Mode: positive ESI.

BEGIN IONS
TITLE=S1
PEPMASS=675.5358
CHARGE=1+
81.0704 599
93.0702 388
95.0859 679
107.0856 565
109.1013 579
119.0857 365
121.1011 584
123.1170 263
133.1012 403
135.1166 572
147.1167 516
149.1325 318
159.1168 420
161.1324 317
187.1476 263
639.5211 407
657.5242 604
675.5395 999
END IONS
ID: Precursor loses H2O to 657.5242. Tentative formulas, best first: C45H71O4+ 0.52. Top candidate: [M+H]+ of C45H70O4. Assuming C45H71O4+: fragment formulas: 657.5242 C45H69O3+, 187.1476 C14H19+, 161.1324 C12H17+, 159.1168 C12H15+, 149.1325 C11H17+, 147.1167 C11H15+, 135.1166 C10H15+, 133.1012 C10H13+, 123.1170 C9H15+, 119.0857 C9H11+, 109.1013 C8H13+, 107.0856 C8H11+, 95.0859 C7H11+, 93.0702 C7H9+, 81.0704 C6H9+. Eluted at 1126 s.

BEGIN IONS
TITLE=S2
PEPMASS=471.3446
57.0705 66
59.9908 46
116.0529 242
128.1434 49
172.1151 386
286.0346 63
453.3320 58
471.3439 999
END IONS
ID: Tentative composition C28H48NaO4+. Another ion of the same compound would help confirm this. Eluted at 1064 s.

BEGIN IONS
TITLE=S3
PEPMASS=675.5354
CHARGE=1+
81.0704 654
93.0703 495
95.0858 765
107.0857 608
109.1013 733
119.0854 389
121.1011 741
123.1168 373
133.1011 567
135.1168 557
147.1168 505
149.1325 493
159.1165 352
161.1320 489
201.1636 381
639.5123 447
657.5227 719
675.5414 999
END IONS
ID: Tentative formulas, best first: C45H71O4+ 0.71. Top candidate: [M+H]+ of C45H70O4. Assuming C45H71O4+: main product ions: 657.5227 C45H69O3+, 639.5123 C45H67O2+, 201.1636 C15H21+, 161.1320 C12H17+, 159.1165 C12H15+, 149.1325 C11H17+, 147.1168 C11H15+, 135.1168 C10H15+, 133.1011 C10H13+, 123.1168 C9H15+, 119.0854 C9H11+, 109.1013 C8H13+, 107.0857 C8H11+, 95.0858 C7H11+, 93.0703 C7H9+, 81.0704 C6H9+. Eluted at 1185 s.

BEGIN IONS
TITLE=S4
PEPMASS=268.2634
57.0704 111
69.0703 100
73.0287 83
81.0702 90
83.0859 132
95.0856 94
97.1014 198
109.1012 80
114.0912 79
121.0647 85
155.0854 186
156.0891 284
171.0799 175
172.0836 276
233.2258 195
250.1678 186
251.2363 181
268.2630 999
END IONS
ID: Tentative composition C17H34NO+. Eluted at 1098 s.
Fragment ions: 268.2630 = C17H34NO+ precursor; 251.2363 = C17H31O+ (loss of NH3); 233.2258 = C17H29+ (loss of H2O + NH3); 114.0912 = C6H12NO+; 109.1012 = C8H13+; 97.1014 = C7H13+; 95.0856 = C7H11+; 83.0859 = C6H11+; 81.0702 = C6H9+; 69.0703 = C5H9+; 57.0704 = C4H9+

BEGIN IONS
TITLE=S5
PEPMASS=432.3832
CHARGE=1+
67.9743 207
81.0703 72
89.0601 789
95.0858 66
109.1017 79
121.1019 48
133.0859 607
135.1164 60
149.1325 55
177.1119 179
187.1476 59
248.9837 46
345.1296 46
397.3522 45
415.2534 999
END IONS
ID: Tentative composition C28H50NO2+. The call may need more than this one scan. Some main peaks are unassigned, so the spectrum may be mixed. Eluted at 1204 s.

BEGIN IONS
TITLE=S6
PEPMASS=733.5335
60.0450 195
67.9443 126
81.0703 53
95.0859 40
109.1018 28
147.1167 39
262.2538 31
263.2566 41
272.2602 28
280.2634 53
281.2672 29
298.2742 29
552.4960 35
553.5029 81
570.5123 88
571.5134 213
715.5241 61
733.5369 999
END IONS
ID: Precursor loses H2O to 715.5241. By mass alone: 147.1167 C11H15+, 95.0859 C7H11+, 81.0703 C6H9+. Eluted at 1190 s.

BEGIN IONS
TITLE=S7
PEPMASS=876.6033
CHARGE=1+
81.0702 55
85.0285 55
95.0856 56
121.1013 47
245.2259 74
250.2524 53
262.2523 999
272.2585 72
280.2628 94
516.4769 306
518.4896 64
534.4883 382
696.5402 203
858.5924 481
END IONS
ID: Tentatively the lipid Hex2Cer 34:2;O3 (C46H85NO14, [M+H]+). Eluted at 1169 s.
Fragment ions: 858.5924 = C46H84NO13+ (loss of H2O); 696.5402 = C40H74NO8+; 534.4883 = C34H64NO3+; 516.4769 = C34H62NO2+; 280.2628 = C18H34NO+; 272.2585 = C16H34NO2+; 262.2523 = C18H32N+; 250.2524 = C17H32N+; 245.2259 = C18H29+; 95.0856 = C7H11+; 85.0285 = C4H5O2+; 81.0702 = C6H9+

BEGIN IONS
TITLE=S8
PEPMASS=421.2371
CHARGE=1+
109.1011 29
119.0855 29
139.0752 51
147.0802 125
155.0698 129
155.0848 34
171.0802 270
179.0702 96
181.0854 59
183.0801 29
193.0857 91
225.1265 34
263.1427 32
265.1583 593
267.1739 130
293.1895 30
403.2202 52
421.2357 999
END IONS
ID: Tentative composition C27H33O4+. Class: Steroids and steroid derivatives. Eluted at 1081 s.
Fragment ions: 421.2357 = C27H33O4+ precursor; 293.1895 = C21H25O+; 267.1739 = C19H23O+; 265.1583 = C19H21O+; 263.1427 = C19H19O+; 225.1265 = C16H17O+; 193.0857 = C11H13O3+; 183.0801 = C13H11O+; 181.0854 = C10H13O3+; 179.0702 = C10H11O3+; 171.0802 = C12H11O+; 155.0848 = C12H11+; 155.0698 = C8H11O3+; 147.0802 = C10H11O+; 139.0752 = C8H11O2+; 119.0855 = C9H11+; 109.1011 = C8H13+

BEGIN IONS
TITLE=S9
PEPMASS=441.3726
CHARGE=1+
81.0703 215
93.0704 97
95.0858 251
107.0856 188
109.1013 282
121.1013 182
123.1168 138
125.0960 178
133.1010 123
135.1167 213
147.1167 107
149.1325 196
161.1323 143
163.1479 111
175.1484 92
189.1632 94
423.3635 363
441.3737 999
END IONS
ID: Likely formula C30H48O2 ([M+H]+, ion C30H49O2+). Class: Prenol lipids. Eluted at 1180 s.
Chance of each structure for C30H48O2 [M+H]+: 0.08 allobetulone, CC1(C)CCC23CCC4(C)C(CCC5C6(C)CCC(=O)C(C)(C)C6CCC54C)C2C1OC3; 0.06 Canophyllal, CC1C(=O)CCC2C1(C)CCC1C2(C)CCC2(C)C3CC(C)(C)CCC3(C=O)CCC12C; 0.86 other
Fragment ions: 441.3737 = C30H49O2+ precursor; 189.1632 = C14H21+; 175.1484 = C13H19+; 163.1479 = C12H19+; 161.1323 = C12H17+; 149.1325 = C11H17+; 147.1167 = C11H15+; 135.1167 = C10H15+; 133.1010 = C10H13+; 125.0960 = C8H13O+; 123.1168 = C9H15+; 109.1013 = C8H13+; 107.0856 = C8H11+; 95.0858 = C7H11+; 93.0704 = C7H9+; 81.0703 = C6H9+

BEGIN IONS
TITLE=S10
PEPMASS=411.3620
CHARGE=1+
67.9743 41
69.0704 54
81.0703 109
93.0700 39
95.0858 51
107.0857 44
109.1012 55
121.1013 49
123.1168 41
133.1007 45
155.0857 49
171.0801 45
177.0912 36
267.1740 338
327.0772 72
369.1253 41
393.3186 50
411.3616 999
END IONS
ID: The ion is C29H47O+. Another ion of the same compound would help confirm this. Eluted at 1105 s.
Fragment ions: 411.3616 = C29H47O+ precursor; 171.0801 = C12H11O+; 155.0857 = C12H11+; 133.1007 = C10H13+; 123.1168 = C9H15+; 109.1012 = C8H13+; 107.0857 = C8H11+; 95.0858 = C7H11+; 93.0700 = C7H9+; 81.0703 = C6H9+; 69.0704 = C5H9+

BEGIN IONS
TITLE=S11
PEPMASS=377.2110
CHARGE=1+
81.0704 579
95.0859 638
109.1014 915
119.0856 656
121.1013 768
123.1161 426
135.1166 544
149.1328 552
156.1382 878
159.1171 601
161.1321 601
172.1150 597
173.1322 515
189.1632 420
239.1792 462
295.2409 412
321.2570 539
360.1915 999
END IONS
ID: By mass alone: 173.1322 C13H17+, 161.1321 C12H17+, 159.1171 C12H15+, 156.1382 C9H18NO+, 149.1328 C11H17+, 135.1166 C10H15+, 119.0856 C9H11+, 109.1014 C8H13+, 95.0859 C7H11+, 81.0704 C6H9+. Eluted at 1170 s.

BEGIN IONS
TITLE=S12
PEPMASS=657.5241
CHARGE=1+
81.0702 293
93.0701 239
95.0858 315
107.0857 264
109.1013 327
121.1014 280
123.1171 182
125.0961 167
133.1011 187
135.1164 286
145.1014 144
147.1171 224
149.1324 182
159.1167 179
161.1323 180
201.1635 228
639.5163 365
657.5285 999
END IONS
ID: By mass alone: 161.1323 C12H17+, 159.1167 C12H15+, 149.1324 C11H17+, 147.1171 C11H15+, 145.1014 C11H13+, 135.1164 C10H15+, 133.1011 C10H13+, 125.0961 C8H13O+, 123.1171 C9H15+, 109.1013 C8H13+, 107.0857 C8H11+, 95.0858 C7H11+, 93.0701 C7H9+, 81.0702 C6H9+. Eluted at 1099 s.

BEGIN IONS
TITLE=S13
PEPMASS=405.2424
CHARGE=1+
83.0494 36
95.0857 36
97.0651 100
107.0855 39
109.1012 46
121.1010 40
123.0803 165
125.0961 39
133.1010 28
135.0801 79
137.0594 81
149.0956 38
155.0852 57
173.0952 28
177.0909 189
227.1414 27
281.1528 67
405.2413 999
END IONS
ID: Tentative formulas, best first: C27H33O3+ 0.89. Assuming C27H33O3+: fragment formulas: 281.1528 C19H21O2+, 177.0909 C11H13O2+, 173.0952 C12H13O+, 155.0852 C12H11+, 149.0956 C10H13O+, 137.0594 C8H9O2+, 135.0801 C9H11O+, 133.1010 C10H13+, 125.0961 C8H13O+, 123.0803 C8H11O+, 109.1012 C8H13+, 107.0855 C8H11+, 97.0651 C6H9O+, 95.0857 C7H11+, 83.0494 C5H7O+. Eluted at 1104 s.

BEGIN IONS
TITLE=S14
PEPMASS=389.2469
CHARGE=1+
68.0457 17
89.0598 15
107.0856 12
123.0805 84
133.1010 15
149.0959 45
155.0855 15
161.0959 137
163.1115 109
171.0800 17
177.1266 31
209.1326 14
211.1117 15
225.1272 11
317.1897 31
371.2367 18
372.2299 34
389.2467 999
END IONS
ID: Tentative composition C27H33O2+. Eluted at 1118 s.
Chance of each structure for C27H32O2 [M+H]+: 0.14 CC12C=CC(=O)C=C1C(CCc1ccccc1)CC1C2CCC2(C)C(=O)CCC12; 0.86 other
Fragment ions: 389.2467 = C27H33O2+ precursor; 371.2367 = C27H31O+ (loss of H2O); 317.1897 = C23H25O+ (loss of C4H8O); 225.1272 = C16H17O+; 211.1117 = C15H15O+; 209.1326 = C16H17+; 177.1266 = C12H17O+; 171.0800 = C12H11O+; 163.1115 = C11H15O+; 161.0959 = C11H13O+; 155.0855 = C12H11+; 149.0959 = C10H13O+; 133.1010 = C10H13+; 123.0805 = C8H11O+; 107.0856 = C8H11+

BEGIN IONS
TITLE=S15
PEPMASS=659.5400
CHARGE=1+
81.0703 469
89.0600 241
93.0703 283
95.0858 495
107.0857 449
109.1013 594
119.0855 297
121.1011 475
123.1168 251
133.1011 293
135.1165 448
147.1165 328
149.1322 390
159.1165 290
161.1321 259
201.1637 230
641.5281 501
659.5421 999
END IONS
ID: By mass alone: 161.1321 C12H17+, 159.1165 C12H15+, 149.1322 C11H17+, 147.1165 C11H15+, 135.1165 C10H15+, 133.1011 C10H13+, 123.1168 C9H15+, 119.0855 C9H11+, 109.1013 C8H13+, 107.0857 C8H11+, 95.0858 C7H11+, 93.0703 C7H9+, 89.0600 C4H9O2+, 81.0703 C6H9+. Eluted at 1124 s.

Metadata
Source: Solanum capsicoides
MS platform: Q Exactive Plus
Preparation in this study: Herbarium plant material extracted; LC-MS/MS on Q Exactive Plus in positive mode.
Method: positive mode, Q Exactive Plus
Material: herbarium plant specimen
Dataset: RFA Herbarium Solanum samples 2018
MassIVE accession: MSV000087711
